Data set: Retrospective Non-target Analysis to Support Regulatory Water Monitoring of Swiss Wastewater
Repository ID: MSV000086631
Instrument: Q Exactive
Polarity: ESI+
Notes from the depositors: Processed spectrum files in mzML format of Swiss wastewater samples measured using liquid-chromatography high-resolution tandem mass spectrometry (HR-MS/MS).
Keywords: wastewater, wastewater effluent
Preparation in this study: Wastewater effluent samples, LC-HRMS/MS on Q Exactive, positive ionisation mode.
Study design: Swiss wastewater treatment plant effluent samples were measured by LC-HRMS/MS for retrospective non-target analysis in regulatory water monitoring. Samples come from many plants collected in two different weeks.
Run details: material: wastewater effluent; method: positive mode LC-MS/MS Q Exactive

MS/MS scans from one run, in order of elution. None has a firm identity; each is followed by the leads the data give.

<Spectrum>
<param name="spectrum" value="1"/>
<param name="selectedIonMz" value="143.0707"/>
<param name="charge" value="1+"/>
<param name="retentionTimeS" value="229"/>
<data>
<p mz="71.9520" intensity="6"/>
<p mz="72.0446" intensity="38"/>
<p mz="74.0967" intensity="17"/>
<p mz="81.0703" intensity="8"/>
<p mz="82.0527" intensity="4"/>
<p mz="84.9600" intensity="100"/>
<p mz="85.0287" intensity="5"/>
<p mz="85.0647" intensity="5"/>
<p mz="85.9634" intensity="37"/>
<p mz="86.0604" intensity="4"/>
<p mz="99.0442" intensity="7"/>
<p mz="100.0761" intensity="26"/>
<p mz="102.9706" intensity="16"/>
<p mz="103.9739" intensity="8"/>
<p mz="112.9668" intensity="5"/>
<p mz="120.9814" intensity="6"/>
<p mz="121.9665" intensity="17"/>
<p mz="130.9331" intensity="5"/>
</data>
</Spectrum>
Tentative composition C7H11O3+. This spectrum alone may not be enough to confirm it. Much of the strong signal is not assigned to this ion.

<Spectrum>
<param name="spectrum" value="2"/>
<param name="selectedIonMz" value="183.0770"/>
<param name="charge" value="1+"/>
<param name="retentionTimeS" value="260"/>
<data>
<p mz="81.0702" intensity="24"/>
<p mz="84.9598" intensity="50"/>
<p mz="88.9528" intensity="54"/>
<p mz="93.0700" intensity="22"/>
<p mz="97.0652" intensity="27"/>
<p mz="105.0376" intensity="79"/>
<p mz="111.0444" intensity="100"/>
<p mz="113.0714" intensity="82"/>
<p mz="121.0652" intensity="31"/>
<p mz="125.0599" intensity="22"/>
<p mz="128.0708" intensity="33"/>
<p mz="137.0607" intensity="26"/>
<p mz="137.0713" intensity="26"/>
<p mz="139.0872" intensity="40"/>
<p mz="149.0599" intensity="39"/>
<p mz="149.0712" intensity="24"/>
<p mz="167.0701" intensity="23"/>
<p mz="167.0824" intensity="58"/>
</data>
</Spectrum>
Ion C8H11N2O3+, likely [M+H]+ of C8H10N2O3; structure open.

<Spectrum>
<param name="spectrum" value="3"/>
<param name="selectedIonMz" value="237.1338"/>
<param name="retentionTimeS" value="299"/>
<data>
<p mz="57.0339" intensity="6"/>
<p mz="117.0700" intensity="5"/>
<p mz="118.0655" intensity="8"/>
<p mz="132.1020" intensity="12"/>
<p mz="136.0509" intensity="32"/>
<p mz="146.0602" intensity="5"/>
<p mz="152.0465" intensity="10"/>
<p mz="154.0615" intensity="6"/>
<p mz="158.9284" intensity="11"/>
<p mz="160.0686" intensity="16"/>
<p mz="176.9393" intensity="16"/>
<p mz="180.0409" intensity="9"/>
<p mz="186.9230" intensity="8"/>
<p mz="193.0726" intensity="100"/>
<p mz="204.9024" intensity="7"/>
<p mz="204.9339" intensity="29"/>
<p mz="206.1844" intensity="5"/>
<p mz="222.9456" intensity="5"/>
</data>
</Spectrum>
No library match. Formula: undetermined. Small ions: 154.0615 C6H8N3O2+, 132.1020 C6H14NO2+, 118.0655 C8H8N+, 57.0339 C3H5O+.

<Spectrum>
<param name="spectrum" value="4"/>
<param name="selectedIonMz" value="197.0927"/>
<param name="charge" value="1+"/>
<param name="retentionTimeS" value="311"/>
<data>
<p mz="55.0546" intensity="2"/>
<p mz="69.0703" intensity="11" annotation="C5H9+ loss of C4H4N2O3"/>
<p mz="74.0967" intensity="47"/>
<p mz="81.0704" intensity="2"/>
<p mz="83.0858" intensity="5" annotation="C6H11+ loss of C3H2N2O3"/>
<p mz="96.0812" intensity="3"/>
<p mz="100.0760" intensity="100" annotation="C5H10NO+ loss of C4H3NO2"/>
<p mz="107.0861" intensity="3"/>
<p mz="111.0449" intensity="3"/>
<p mz="111.1173" intensity="5"/>
<p mz="123.0557" intensity="10" annotation="C6H7N2O+ loss of C3H6O2"/>
<p mz="135.0811" intensity="4"/>
<p mz="139.0871" intensity="6" annotation="C7H11N2O+ loss of C2H2O2"/>
<p mz="153.0913" intensity="3"/>
<p mz="153.1029" intensity="3"/>
<p mz="154.0867" intensity="3"/>
<p mz="181.0710" intensity="2"/>
<p mz="181.0987" intensity="9"/>
</data>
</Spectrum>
Tentative composition C9H13N2O3+. This spectrum alone may not be enough to confirm it.
Chance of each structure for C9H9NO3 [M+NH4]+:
- 4-Acetamidobenzoic acid, CC(=O)Nc1ccc(C(=O)O)cc1: 26%
- none of these: 74%

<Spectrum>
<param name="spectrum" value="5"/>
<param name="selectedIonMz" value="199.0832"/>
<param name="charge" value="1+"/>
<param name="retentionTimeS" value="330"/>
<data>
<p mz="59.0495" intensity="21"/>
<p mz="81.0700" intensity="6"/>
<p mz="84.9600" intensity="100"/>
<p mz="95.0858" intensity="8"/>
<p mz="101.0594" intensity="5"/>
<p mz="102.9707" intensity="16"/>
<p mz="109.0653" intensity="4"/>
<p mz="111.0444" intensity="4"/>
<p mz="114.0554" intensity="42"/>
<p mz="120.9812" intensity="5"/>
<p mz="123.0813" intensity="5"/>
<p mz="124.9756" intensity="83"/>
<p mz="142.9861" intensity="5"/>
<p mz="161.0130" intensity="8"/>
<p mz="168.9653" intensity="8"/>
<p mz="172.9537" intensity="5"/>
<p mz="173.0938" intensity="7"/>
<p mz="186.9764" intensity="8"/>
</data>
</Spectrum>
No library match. Formula: undetermined. Small ions: 114.0554 C5H8NO2+, 95.0858 C7H11+, 81.0700 C6H9+, 59.0495 C3H7O+.

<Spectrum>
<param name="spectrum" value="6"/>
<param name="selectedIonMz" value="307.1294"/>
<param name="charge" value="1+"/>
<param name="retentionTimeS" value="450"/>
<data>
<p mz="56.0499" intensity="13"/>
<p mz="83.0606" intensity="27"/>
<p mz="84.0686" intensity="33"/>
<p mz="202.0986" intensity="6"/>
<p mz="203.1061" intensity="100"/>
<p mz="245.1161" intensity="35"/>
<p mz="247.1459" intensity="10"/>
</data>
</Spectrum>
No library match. Formula: undetermined. Small ions: 83.0606 C4H7N2+, 56.0499 C3H6N+.

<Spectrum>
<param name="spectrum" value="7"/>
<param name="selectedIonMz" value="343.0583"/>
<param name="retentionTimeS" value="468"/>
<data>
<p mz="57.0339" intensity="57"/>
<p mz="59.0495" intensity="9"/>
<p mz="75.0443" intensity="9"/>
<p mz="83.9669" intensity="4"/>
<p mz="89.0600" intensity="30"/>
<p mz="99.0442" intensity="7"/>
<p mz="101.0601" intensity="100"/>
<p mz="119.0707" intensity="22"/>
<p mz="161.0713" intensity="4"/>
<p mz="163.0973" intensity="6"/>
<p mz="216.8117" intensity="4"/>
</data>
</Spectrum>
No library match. Formula candidates: C14H16O8P+ (87% of fragment height). Small ions: 119.0707 C5H11O3+, 101.0601 C5H9O2+, 99.0442 C5H7O2+, 89.0600 C4H9O2+, 75.0443 C3H7O2+, 59.0495 C3H7O+, 57.0339 C3H5O+.

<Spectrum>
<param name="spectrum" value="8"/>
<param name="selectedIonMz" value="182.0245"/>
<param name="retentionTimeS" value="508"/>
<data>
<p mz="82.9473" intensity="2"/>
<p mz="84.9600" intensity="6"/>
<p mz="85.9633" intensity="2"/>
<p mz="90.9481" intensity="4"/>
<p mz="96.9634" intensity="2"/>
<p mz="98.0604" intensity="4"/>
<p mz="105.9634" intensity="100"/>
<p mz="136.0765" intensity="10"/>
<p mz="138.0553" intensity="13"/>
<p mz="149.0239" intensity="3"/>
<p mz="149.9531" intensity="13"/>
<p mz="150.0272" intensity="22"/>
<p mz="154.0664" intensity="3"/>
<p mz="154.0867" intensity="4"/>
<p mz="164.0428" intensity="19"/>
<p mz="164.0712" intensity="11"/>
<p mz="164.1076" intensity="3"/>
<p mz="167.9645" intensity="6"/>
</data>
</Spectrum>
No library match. Formula: undetermined.

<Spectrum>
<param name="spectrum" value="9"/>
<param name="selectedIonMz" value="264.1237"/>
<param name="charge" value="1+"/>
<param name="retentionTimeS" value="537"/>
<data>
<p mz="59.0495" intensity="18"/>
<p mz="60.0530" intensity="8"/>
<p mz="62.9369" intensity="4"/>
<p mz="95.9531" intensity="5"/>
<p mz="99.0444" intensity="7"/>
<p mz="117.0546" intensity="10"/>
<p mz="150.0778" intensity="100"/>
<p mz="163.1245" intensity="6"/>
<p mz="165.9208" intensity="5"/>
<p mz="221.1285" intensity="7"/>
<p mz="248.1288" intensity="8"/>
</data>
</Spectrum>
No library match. Formula: undetermined. Small ions: 150.0778 C6H8N5+, 117.0546 C5H9O3+, 99.0444 C5H7O2+, 59.0495 C3H7O+.

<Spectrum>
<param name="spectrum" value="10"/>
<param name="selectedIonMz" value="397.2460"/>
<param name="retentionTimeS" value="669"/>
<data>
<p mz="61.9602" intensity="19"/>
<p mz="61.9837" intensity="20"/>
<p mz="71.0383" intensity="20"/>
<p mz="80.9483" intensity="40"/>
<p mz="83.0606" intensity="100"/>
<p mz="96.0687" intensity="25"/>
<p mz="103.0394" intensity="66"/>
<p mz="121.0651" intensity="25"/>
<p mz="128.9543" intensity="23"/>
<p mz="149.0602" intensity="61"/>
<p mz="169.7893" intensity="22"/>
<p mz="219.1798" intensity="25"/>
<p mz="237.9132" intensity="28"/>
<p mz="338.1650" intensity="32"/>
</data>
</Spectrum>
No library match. Formula: undetermined. Small ions: 121.0651 C8H9O+, 103.0394 C4H7O3+, 83.0606 C4H7N2+.

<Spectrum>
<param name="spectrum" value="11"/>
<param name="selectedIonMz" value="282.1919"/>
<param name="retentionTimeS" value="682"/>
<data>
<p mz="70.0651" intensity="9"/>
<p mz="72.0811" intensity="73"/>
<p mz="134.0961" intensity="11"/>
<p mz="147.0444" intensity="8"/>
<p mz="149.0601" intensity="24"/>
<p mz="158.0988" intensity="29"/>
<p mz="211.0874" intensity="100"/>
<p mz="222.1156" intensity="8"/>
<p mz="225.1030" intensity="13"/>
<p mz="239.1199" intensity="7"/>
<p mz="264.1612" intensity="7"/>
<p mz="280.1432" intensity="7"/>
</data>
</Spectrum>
Ion formula C12H28NO6+; adduct and structure open. This scan alone may not settle the call.

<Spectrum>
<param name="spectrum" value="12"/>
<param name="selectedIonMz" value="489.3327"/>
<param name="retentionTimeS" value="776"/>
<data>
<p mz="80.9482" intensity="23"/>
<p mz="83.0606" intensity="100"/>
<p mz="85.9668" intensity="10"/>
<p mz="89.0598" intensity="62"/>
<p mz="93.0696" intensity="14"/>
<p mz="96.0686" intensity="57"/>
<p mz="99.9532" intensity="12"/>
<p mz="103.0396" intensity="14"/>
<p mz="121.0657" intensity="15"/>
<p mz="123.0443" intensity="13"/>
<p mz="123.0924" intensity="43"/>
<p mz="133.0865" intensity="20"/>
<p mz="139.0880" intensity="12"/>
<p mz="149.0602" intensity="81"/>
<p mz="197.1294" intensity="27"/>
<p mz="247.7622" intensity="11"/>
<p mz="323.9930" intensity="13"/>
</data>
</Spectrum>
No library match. Formula: undetermined. Small ions: 133.0865 C6H13O3+, 123.0924 C7H11N2+, 123.0443 C7H7O2+, 103.0396 C4H7O3+, 89.0598 C4H9O2+, 83.0606 C4H7N2+.

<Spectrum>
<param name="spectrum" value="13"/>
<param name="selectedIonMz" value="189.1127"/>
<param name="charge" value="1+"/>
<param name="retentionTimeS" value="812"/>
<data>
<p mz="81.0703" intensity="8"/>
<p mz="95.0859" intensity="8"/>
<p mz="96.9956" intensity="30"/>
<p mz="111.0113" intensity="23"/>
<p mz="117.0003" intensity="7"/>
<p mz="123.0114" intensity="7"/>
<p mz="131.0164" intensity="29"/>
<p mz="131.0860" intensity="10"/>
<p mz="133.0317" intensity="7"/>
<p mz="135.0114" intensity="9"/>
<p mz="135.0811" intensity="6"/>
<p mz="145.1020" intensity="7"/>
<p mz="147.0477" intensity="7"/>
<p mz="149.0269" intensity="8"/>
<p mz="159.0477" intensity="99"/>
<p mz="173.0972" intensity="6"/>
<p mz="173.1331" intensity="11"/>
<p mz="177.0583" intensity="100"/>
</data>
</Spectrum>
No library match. Formula: undetermined. Small ions: 95.0859 C7H11+, 81.0703 C6H9+.

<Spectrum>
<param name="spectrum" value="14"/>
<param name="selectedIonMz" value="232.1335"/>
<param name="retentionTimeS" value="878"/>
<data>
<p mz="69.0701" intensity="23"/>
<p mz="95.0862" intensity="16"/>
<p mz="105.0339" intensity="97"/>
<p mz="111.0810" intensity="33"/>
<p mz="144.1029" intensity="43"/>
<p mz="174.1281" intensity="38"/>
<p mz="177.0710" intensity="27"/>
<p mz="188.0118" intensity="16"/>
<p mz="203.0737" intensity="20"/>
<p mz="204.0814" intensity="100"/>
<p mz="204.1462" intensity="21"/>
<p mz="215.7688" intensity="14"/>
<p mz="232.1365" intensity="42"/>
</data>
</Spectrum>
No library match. Formula: undetermined. Small ions: 174.1281 C12H16N+, 111.0810 C7H11O+, 95.0862 C7H11+, 69.0701 C5H9+.

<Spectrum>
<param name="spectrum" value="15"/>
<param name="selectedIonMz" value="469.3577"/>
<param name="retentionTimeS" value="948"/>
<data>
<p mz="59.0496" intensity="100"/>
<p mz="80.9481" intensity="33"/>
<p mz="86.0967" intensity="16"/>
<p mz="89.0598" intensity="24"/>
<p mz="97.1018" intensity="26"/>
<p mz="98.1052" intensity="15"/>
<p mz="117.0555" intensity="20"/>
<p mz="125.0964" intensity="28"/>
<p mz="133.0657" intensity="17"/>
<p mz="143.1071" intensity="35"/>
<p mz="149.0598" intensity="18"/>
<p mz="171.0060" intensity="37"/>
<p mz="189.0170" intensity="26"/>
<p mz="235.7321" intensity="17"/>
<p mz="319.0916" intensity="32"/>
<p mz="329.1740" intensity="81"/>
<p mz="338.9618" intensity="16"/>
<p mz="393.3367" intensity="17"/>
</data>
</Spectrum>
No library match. Formula: undetermined. Small ions: 143.1071 C8H15O2+, 125.0964 C8H13O+, 97.1018 C7H13+, 89.0598 C4H9O2+, 86.0967 C5H12N+, 59.0496 C3H7O+.
